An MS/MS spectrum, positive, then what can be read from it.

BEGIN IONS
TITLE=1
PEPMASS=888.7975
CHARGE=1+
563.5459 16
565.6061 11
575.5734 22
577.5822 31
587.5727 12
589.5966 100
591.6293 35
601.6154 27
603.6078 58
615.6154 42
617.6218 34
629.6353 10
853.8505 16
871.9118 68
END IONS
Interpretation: Tentative composition C56H106NO6+. RT = 4320 s

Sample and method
Organism or sample type: Homo sapiens
Mass spectrometer: LTQ Orbitrap Velos
Study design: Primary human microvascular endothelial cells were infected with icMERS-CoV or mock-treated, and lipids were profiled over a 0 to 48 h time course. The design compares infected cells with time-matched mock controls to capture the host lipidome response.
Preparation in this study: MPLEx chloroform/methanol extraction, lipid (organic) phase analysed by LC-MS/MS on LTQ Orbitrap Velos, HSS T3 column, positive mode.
Extract: MPLEx chloroform phase (lipids)
Time: 12 h
Method: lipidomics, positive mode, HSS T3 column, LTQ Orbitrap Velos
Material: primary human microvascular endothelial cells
Treatment: mock infection
Data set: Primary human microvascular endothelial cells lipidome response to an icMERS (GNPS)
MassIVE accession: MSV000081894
